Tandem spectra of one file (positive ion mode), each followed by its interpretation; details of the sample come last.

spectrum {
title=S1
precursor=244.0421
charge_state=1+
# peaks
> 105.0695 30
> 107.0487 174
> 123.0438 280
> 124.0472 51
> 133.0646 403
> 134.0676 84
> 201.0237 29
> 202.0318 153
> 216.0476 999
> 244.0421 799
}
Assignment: Tentative composition C13H10NO2S+. (p = 0.78). Retention 4.2 min.
Peaks: 244.0421: C13H10NO2S+ (precursor); 216.0476: C12H10NOS+ (CO lost); 202.0318: C11H8NOS+ (C2H2O lost); 123.0438: C7H7O2+ (C6H3NS lost); 107.0487: C7H7O+ (C6H3NOS lost)

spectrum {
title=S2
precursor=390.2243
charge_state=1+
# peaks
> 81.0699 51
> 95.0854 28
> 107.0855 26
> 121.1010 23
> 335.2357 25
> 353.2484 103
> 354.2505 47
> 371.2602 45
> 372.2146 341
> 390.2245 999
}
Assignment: Tentative composition C20H33NNaO5+. (p = 0.51). Retention 4.2 min.
Peaks: 390.2245: C20H33NNaO5+ (precursor); 372.2146: C20H31NNaO4+ (H2O lost); 121.1010: C9H13+; 107.0855: C8H11+; 95.0854: C7H11+; 81.0699: C6H9+

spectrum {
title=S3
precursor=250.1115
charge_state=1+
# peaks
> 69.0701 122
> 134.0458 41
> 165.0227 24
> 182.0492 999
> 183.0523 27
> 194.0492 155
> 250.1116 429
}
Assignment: [M+H]+ of C11H15N5S; best candidate, uncertain: N-(3-methylbut-2-enyl)-2-methylsulfanyl-7H-purin-6-amine, CSc1nc(NCC=C(C)C)c2[nH]cnc2n1. (p = 0.62). Retention 4.2 min.
Peaks: 250.1116: C11H16N5S+ (precursor); 194.0492: C7H8N5S+ (C4H8 lost); 182.0492: C6H8N5S+ (C5H8 lost); 134.0458: C5H4N5+ (C6H12S lost); 69.0701: C5H9+ (C6H7N5S lost)
Candidates for C11H15N5S [M+H]+, with the chance of each: N-(3-methylbut-2-enyl)-2-methylsulfanyl-7H-purin-6-amine, CSc1nc(NCC=C(C)C)c2[nH]cnc2n1: 0.62; none of these: 0.38

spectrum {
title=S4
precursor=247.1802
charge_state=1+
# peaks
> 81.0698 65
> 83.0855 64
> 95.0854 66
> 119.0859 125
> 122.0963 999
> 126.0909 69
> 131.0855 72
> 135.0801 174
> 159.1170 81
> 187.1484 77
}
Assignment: Ion formula C15H23N2O+; adduct and structure open. This scan alone may not settle the call. (p = 0.96). Retention 4.1 min.
Peaks: 187.1484: C14H19+ (CH4N2O lost); 159.1170: C12H15+ (C3H8N2O lost); 135.0801: C9H11O+ (C6H12N2 lost); 131.0855: C10H11+ (C5H12N2O lost); 126.0909: C7H12NO+ (C8H11N lost); 122.0963: C8H12N+ (C7H11NO lost); 119.0859: C9H11+ (C6H12N2O lost); 95.0854: C7H11+ (C8H12N2O lost); 83.0855: C6H11+ (C9H12N2O lost); 81.0698: C6H9+ (C9H14N2O lost)

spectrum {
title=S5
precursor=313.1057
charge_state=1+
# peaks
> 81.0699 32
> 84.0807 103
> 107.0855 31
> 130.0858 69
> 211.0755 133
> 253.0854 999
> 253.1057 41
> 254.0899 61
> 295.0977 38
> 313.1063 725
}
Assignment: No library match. No confident formula. Precursor loses C2H4O2 to 253.0854. Low-mass fragments fit 84.0807 C5H10N+. Retention 3.9 min.

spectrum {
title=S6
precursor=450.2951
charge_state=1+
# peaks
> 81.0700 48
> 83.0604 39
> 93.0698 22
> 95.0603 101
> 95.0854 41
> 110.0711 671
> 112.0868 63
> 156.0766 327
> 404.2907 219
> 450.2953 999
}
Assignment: Ion C24H40N3O5+, likely [M+H]+ of C24H39N3O5; structure open. Class: Carboxylic acids and derivatives. (p = 0.77). Retention 3.9 min.
Peaks: 450.2953: C24H40N3O5+ (precursor); 404.2907: C23H38N3O3+ (CH2O2 lost); 156.0766: C6H10N3O2+; 112.0868: C5H10N3+; 110.0711: C5H8N3+; 95.0854: C7H11+; 95.0603: C5H7N2+; 83.0604: C4H7N2+; 81.0700: C6H9+

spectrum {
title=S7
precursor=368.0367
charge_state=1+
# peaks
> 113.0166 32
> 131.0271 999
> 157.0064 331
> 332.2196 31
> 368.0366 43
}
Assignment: Likely 5'-hydroxymethyl-5'-desmethylmeloxicam, CN1C(C(=O)Nc2ncc(CO)s2)=C(O)c2ccccc2S1(=O)=O (C14H13N3O5S2, [M+H]+). Class: Benzothiazines. (p = 0.70). Retention 4.0 min.
Peaks: 368.0366: C14H14N3O5S2+ (precursor); 157.0064: C5H5N2O2S+ (*C(=O)Nc1ncc(CO)s1); 131.0271: C4H7N2OS+ (*Nc1ncc(CO)s1)
Candidates for C14H13N3O5S2 [M+H]+, with the chance of each: 5'-hydroxymethyl-5'-desmethylmeloxicam, CN1C(C(=O)Nc2ncc(CO)s2)=C(O)c2ccccc2S1(=O)=O: 0.70; Cc1cnc(N(O)C(=O)C2=C(O)c3ccccc3S(=O)(=O)N2C)s1: 0.04; none of these: 0.26

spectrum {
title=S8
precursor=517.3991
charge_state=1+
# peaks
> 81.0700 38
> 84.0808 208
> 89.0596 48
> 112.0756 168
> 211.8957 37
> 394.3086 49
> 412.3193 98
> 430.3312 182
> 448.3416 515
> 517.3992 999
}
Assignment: Tentative composition C31H53N2O4+. May be an in-source fragment. (p = 0.62). Retention 4.2 min.
Peaks: 517.3992: C31H53N2O4+ (precursor); 448.3416: C27H46NO4+ (C4H7N lost); 430.3312: C27H44NO3+ (C4H9NO lost); 412.3193: C27H42NO2+ (C4H11NO2 lost); 112.0756: C6H10NO+; 84.0808: C5H10N+; 81.0700: C6H9+

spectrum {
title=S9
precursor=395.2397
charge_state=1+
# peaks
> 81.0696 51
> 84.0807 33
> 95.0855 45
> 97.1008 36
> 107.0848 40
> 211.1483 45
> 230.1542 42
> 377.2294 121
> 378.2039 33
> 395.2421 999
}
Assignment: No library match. Tentative formulas, best first: C17H35N2O8+ (87% of fragment height). Precursor loses H2O to 377.2294. Low-mass fragments fit 107.0848 C8H11+, 97.1008 C7H13+, 95.0855 C7H11+, 84.0807 C5H10N+, 81.0696 C6H9+. Commonly read as 84.0807 (lysine or pipecolate immonium), though other structures fit. Retention 4.1 min.

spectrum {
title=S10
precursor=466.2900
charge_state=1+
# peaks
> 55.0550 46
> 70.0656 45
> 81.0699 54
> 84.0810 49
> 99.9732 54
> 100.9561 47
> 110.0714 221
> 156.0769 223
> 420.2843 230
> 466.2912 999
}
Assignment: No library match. Tentative formulas, best first: C24H40N3O6+ (78% of fragment height). Top candidate: [M+H]+ of C24H39N3O6. Assuming C24H40N3O6+: peaks explained: 420.2843 C23H38N3O4+, 156.0769 C6H10N3O2+, 110.0714 C5H8N3+, 84.0810 C5H10N+, 81.0699 C6H9+, 70.0656 C4H8N+, 55.0550 C4H7+. Precursor loses CH2O2 to 420.2843. Retention 3.9 min.

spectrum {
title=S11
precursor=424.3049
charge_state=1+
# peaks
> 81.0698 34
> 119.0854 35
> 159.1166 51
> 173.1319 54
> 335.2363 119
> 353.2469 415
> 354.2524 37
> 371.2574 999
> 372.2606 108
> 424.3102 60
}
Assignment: Likely 3-Dehydrocholic acid, CC(CCC(=O)O)C1CCC2C3C(O)CC4CC(=O)CCC4(C)C3CC(O)C12C or a close isomer (C24H38O5, [M+NH4]+). Class: Steroids and steroid derivatives. (p = 0.82). Retention 4.2 min.
Peaks: 424.3102: C24H42NO5+ (precursor); 371.2574: C24H35O3+ (2 H2O + NH3 lost); 353.2469: C24H33O2+ (H9NO3 lost); 335.2363: C24H31O+ (H11NO4 lost); 173.1319: C13H17+; 159.1166: C12H15+
Candidates for C24H38O5 [M+NH4]+, with the chance of each: 3-Dehydrocholic acid, CC(CCC(=O)O)C1CCC2C3C(O)CC4CC(=O)CCC4(C)C3CC(O)C12C: 0.26; 6alpha,7alpha-Dihydroxy-3-oxo-5beta-cholan-24-oic Acid, CC(CCC(=O)O)C1CCC2C3C(O)C(O)C4CC(=O)CCC4(C)C3CCC12C: 0.06; 6beta,12alpha-Dihydroxy-3-oxo-5beta-cholan-24-oic Acid, CC(CCC(=O)O)C1CCC2C3CC(O)C4CC(=O)CCC4(C)C3CC(O)C12C: 0.05; CC(CCC(=O)O)C1CCC2C3CCC4CC(O)CC(=O)C4(C)C3CC(O)C12C: 0.05; none of these: 0.58

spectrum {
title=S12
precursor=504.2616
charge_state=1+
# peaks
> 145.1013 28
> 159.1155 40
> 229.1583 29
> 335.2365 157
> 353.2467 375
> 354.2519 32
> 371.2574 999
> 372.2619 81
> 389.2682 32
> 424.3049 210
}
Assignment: Tentative composition C24H42NO8S+. Much of the strong signal is not assigned to this ion. Retention 4.2 min.

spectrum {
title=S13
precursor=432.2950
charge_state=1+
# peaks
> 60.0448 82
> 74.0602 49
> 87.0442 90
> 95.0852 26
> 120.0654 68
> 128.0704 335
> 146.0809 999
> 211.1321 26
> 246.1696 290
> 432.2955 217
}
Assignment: Tentative composition C22H42NO7+. This scan alone may not settle the call. (p = 0.74). Retention 3.9 min.
Peaks: 432.2955: C22H42NO7+ (precursor); 246.1696: C12H24NO4+ (C10H18O3 lost); 146.0809: C6H12NO3+; 128.0704: C6H10NO2+; 120.0654: C4H10NO3+; 87.0442: C4H7O2+; 74.0602: C3H8NO+; 60.0448: C2H6NO+

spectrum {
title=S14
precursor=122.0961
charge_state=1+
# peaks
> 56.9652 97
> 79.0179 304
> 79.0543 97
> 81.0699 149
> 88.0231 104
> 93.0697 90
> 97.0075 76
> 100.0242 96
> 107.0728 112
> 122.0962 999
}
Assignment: Ion formula C8H12N+; adduct and structure open. Retention 4.1 min.

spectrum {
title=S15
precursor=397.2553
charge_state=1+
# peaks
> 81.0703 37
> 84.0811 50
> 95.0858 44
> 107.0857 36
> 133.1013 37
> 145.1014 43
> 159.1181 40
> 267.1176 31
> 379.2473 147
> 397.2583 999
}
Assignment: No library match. No confident formula. Low-mass fragments fit 145.1014 C11H13+, 133.1013 C10H13+, 107.0857 C8H11+, 95.0858 C7H11+, 84.0811 C5H10N+, 81.0703 C6H9+. Commonly read as 84.0811 (lysine or pipecolate immonium), though other structures fit. Retention 4.1 min.

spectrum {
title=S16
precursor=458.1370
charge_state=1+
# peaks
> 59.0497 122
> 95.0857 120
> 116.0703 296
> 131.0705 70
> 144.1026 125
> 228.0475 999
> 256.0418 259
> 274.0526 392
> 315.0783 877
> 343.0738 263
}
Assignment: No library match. Tentative formulas, best first: C22H24N3O6S+ (90% of fragment height). Low-mass fragments fit 131.0705 C6H11O3+, 116.0703 C5H10NO2+, 95.0857 C7H11+, 59.0497 C3H7O+. Retention 4.2 min.

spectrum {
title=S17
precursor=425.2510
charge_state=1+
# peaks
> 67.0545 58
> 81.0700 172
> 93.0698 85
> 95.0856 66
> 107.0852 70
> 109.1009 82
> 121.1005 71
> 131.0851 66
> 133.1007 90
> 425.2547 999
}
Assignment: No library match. No confident formula. Low-mass fragments fit 133.1007 C10H13+, 131.0851 C10H11+, 121.1005 C9H13+, 109.1009 C8H13+, 107.0852 C8H11+, 95.0856 C7H11+, 93.0698 C7H9+, 81.0700 C6H9+, 67.0545 C5H7+. Retention 4.1 min.

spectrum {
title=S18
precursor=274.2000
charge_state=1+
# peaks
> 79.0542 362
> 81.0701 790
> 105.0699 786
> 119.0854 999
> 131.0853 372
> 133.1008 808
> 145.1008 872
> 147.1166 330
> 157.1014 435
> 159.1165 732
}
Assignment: Tentative composition C14H28NO4+. (p = 0.78). Retention 4.1 min.
Peaks: 159.1165: C12H15+ (C2H13NO4 lost); 157.1014: C12H13+ (C2H15NO4 lost); 147.1166: C11H15+ (C3H13NO4 lost); 145.1008: C11H13+ (C3H15NO4 lost); 133.1008: C10H13+ (C4H15NO4 lost); 131.0853: C10H11+ (C4H17NO4 lost); 119.0854: C9H11+ (C5H17NO4 lost); 105.0699: C8H9+ (C6H19NO4 lost); 81.0701: C6H9+ (C8H19NO4 lost); 79.0542: C6H7+ (C8H21NO4 lost)

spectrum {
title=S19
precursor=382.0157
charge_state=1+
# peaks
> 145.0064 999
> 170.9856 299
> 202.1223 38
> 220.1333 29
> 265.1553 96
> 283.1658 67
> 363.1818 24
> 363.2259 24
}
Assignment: Likely 5'-Carboxy meloxicam, CN1C(C(=O)Nc2ncc(C(=O)O)s2)=C(O)c2ccccc2S1(=O)=O (C14H11N3O6S2, [M+H]+). (p = 0.80). Retention 4.2 min.
Peaks: 170.9856: C5H3N2O3S+ (*C(=O)Nc1ncc(C(=O)O)s1); 145.0064: C4H5N2O2S+ (*Nc1ncc(C(=O)O)s1)
Candidates for C14H11N3O6S2 [M+H]+, with the chance of each: 5'-Carboxy meloxicam, CN1C(C(=O)Nc2ncc(C(=O)O)s2)=C(O)c2ccccc2S1(=O)=O: 0.80; none of these: 0.20

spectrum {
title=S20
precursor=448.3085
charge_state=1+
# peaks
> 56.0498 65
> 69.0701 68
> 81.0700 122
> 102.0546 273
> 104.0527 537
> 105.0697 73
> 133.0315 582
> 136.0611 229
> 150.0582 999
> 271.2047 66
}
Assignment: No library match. Tentative formulas, best first: C23H46NO5S+ (84% of fragment height). Top candidate: [M+H]+ of C23H45NO5S. Assuming C23H46NO5S+: peaks explained: 150.0582 C5H12NO2S+, 136.0611 C4H10NO4+, 133.0315 C5H9O2S+, 105.0697 C8H9+, 104.0527 C4H10NS+, 102.0546 C4H8NO2+, 81.0700 C6H9+, 69.0701 C5H9+, 56.0498 C3H6N+. Retention 4.2 min.

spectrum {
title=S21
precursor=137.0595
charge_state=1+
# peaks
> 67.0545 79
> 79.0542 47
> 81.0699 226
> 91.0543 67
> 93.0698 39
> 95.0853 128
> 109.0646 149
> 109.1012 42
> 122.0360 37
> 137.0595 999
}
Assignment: Ion C8H9O2+, likely [M+H]+ of C8H8O2; structure open. (p = 0.80). Retention 4.1 min.
Peaks: 137.0595: C8H9O2+ (precursor); 122.0360: C7H6O2+•; 109.0646: C7H9O+ (CO lost); 93.0698: C7H9+ (CO2 lost); 91.0543: C7H7+ (CH2O2 lost); 81.0699: C6H9+ (C2O2 lost); 79.0542: C6H7+ (C2H2O2 lost); 67.0545: C5H7+ (C3H2O2 lost)
Candidates for C8H8O2 [M+H]+, with the chance of each: Phenylacetic acid, O=C(O)Cc1ccccc1: 0.10; 4-Hydroxyphenylacetaldehyde, O=CCc1ccc(O)cc1: 0.04; none of these: 0.86

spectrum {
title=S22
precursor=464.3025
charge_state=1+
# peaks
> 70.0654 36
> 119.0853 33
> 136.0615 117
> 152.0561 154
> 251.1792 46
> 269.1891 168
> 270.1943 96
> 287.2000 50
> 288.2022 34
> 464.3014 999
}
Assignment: Tentative composition C23H46NO6S+. Another ion of the same compound would help confirm this. Retention 3.9 min.

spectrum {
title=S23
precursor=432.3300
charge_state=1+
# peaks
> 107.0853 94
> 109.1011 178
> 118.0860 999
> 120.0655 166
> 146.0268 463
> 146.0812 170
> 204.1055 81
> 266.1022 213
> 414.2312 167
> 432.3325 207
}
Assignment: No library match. No confident formula. Low-mass fragments fit 146.0812 C6H12NO3+, 120.0655 C4H10NO3+, 118.0860 C5H12NO2+, 109.1011 C8H13+, 107.0853 C8H11+. Retention 4.0 min.

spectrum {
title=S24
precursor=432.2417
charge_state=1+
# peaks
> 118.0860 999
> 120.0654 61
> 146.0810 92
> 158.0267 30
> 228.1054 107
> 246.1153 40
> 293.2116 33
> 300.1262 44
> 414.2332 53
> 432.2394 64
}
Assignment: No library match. Tentative formulas, best first: C21H38NO6S+ (95% of fragment height). Low-mass fragments fit 146.0810 C6H12NO3+, 120.0654 C4H10NO3+, 118.0860 C5H12NO2+. Retention 4.0 min.

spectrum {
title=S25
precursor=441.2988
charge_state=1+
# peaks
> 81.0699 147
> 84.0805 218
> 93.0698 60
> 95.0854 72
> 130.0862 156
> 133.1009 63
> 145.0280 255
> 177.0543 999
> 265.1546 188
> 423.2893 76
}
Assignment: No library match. No confident formula. Low-mass fragments fit 133.1009 C10H13+, 130.0862 C6H12NO2+, 95.0854 C7H11+, 93.0698 C7H9+, 84.0805 C5H10N+, 81.0699 C6H9+. Commonly read as 84.0805 (lysine or pipecolate immonium), though other structures fit. Retention 4.0 min.

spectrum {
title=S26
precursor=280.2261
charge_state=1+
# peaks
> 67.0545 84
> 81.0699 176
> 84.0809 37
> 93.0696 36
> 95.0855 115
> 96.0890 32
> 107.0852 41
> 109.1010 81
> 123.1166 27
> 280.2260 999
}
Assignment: Tentative composition C17H30NO2+. (p = 0.65). Retention 4.0 min.
Peaks: 280.2260: C17H30NO2+ (precursor); 123.1166: C9H15+ (C8H15NO2 lost); 109.1010: C8H13+ (C9H17NO2 lost); 107.0852: C8H11+ (C9H19NO2 lost); 95.0855: C7H11+ (C10H19NO2 lost); 93.0696: C7H9+ (C10H21NO2 lost); 84.0809: C5H10N+ (C12H20O2 lost); 81.0699: C6H9+ (C11H21NO2 lost); 67.0545: C5H7+

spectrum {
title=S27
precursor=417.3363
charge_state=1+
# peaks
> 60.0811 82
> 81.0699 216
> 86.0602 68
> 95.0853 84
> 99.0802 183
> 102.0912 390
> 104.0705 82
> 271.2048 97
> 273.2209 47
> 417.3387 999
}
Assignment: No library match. No confident formula. Low-mass fragments fit 104.0705 C4H10NO2+, 102.0912 C5H12NO+, 99.0802 C6H11O+, 95.0853 C7H11+, 86.0602 C4H8NO+, 81.0699 C6H9+, 60.0811 C3H10N+. Retention 4.0 min.

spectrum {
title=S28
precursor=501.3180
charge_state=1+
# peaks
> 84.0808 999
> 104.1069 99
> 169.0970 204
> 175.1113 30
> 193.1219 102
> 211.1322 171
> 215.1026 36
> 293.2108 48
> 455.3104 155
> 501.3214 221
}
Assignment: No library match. Tentative formulas, best first: C25H45N2O8+ (88% of fragment height). Low-mass fragments fit 169.0970 C8H13N2O2+, 104.1069 C5H14NO+, 84.0808 C5H10N+. Commonly read as 84.0808 (lysine or pipecolate immonium), though other structures fit. Retention 4.1 min.

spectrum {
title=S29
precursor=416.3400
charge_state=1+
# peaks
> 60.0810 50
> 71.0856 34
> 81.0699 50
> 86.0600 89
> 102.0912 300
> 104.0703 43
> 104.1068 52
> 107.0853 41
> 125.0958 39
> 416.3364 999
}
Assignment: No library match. No confident formula. Low-mass fragments fit 125.0958 C8H13O+, 107.0853 C8H11+, 104.1068 C5H14NO+, 104.0703 C4H10NO2+, 102.0912 C5H12NO+, 86.0600 C4H8NO+, 81.0699 C6H9+, 71.0856 C5H11+, 60.0810 C3H10N+. Commonly read as 104.1068 (choline), though other structures fit. Retention 4.0 min.

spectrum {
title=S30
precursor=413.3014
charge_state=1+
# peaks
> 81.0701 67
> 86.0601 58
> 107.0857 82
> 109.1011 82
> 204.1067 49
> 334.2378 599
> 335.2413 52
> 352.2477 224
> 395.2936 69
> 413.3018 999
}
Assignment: Tentative composition C22H41N2O5+. This scan alone may not settle the call. (p = 0.76). Retention 3.9 min.
Peaks: 413.3018: C22H41N2O5+ (precursor); 352.2477: C20H34NO4+ (C2H7NO lost); 334.2378: C20H32NO3+ (C2H9NO2 lost); 109.1011: C8H13+; 107.0857: C8H11+; 86.0601: C4H8NO+; 81.0701: C6H9+

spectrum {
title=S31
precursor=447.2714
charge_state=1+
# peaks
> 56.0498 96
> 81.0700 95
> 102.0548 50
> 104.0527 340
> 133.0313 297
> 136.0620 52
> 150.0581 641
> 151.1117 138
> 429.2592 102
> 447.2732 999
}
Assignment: Ion C24H40NaO6+, likely [M+Na]+ of C24H40O6; structure open. Much of the strong signal is not assigned to this ion. Retention 4.2 min.

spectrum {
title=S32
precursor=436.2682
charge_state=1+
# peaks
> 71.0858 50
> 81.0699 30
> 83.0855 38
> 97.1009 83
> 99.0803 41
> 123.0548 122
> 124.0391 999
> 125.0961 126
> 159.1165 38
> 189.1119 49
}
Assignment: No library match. No confident formula. Low-mass fragments fit 125.0961 C8H13O+, 124.0391 C6H6NO2+, 97.1009 C7H13+, 71.0858 C5H11+. Retention 3.9 min.

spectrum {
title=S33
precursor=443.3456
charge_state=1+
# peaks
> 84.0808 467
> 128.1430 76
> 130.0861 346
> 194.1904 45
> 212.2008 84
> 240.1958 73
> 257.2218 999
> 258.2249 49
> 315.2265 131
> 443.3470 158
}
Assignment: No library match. Tentative formulas, best first: C24H47N2O5+ (94% of fragment height). Low-mass fragments fit 130.0861 C6H12NO2+, 128.1430 C8H18N+, 84.0808 C5H10N+. Commonly read as 84.0808 (lysine or pipecolate immonium), though other structures fit. Retention 4.1 min.

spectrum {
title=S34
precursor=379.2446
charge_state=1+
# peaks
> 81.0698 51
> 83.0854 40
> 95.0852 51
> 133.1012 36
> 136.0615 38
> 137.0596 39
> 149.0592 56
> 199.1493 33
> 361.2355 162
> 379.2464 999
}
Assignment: Tentative composition C20H36NaO5+. (p = 0.68). Retention 4.2 min.
Peaks: 379.2464: C20H36NaO5+ (precursor); 361.2355: C20H34NaO4+ (H2O lost); 149.0592: C9H9O2+; 137.0596: C8H9O2+; 133.1012: C10H13+; 95.0852: C7H11+; 83.0854: C6H11+; 81.0698: C6H9+

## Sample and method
Source: Mus musculus
Instrument: Q Exactive
Study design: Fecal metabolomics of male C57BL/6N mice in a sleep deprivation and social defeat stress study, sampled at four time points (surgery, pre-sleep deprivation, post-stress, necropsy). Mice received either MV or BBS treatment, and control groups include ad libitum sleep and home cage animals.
Sample: extract: methanol-water (1:1); latitude and longitude as deposited: 42.06 N, 87.67 W; treatment: BBS (control); material: stool; strain: C57BL/6N; sleep: ad libitum; method: C18 reverse phase, positive mode, Q Exactive; time: surgery
Project: ONR Primary - Stool
Tags: sleep, GNPS, ONR, Stool, Metabolomics
Accession: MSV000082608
